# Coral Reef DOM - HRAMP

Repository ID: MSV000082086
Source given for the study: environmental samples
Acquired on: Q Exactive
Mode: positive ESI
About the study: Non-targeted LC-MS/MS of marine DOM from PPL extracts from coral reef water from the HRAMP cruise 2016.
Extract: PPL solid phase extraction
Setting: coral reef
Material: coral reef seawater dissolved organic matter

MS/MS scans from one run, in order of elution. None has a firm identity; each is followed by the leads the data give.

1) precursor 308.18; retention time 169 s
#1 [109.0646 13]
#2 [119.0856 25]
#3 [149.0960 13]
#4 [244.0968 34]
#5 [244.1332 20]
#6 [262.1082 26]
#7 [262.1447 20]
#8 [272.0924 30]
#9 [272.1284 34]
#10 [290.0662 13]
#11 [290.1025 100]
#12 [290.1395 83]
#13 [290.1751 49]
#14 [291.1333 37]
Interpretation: Low-mass fragments fit 149.0960 C10H13O+, 119.0856 C9H11+, 109.0646 C7H9O+.

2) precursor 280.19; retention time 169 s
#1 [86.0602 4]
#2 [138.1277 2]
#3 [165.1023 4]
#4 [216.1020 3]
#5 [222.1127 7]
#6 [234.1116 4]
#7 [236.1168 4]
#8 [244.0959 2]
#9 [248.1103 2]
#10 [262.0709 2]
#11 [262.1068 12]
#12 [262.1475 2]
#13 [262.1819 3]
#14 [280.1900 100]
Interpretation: Low-mass fragments fit 138.1277 C9H16N+, 86.0602 C4H8NO+.

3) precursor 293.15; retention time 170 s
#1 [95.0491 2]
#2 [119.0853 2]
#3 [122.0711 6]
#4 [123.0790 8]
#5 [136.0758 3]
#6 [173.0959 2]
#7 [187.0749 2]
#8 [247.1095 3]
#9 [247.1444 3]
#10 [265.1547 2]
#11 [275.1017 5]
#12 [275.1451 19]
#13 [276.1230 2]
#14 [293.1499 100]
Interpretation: Low-mass fragments fit 136.0758 C8H10NO+, 122.0711 C6H8N3+, 119.0853 C9H11+, 95.0491 C6H7O+. Often a marker: 136.0758 (tyrosine immonium); isomers are possible.

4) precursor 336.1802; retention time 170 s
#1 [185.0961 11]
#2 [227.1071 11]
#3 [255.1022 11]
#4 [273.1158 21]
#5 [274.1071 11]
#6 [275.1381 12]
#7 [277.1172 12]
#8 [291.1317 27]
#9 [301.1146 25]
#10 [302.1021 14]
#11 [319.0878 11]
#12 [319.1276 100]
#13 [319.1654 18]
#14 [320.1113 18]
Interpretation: Not annotated.

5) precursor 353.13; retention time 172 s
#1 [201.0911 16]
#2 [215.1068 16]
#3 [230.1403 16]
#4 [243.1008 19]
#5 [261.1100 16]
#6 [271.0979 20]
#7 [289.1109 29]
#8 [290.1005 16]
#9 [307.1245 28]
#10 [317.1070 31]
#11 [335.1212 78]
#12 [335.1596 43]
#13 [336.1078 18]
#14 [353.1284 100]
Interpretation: Likely calcium adduct ion: CaC11H27N3O5S+.

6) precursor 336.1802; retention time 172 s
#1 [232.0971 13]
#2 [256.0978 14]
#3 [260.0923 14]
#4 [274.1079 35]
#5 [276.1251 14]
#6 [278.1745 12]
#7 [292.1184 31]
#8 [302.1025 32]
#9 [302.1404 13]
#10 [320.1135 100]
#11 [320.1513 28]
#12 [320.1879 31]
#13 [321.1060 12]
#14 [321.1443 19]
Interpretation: Not annotated.

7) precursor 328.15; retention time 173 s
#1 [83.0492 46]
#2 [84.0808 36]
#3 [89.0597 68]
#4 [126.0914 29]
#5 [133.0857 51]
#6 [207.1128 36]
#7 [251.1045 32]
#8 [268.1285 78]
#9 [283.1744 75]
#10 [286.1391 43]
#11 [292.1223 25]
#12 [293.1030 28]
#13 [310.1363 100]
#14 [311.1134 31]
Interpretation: Low-mass fragments fit 133.0857 C6H13O3+, 126.0914 C7H12NO+, 89.0597 C4H9O2+, 84.0808 C5H10N+, 83.0492 C5H7O+. Often a marker: 133.0857 (polyethylene glycol unit), 89.0597 (polyethylene glycol unit), 84.0808 (lysine or pipecolate immonium); isomers are possible.

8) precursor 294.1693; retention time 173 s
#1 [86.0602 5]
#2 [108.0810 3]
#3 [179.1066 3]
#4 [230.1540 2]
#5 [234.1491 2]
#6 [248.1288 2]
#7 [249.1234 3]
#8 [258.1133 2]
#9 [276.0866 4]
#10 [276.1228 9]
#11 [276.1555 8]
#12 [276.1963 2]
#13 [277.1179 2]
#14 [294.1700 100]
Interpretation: Low-mass fragments fit 108.0810 C7H10N+, 86.0602 C4H8NO+.
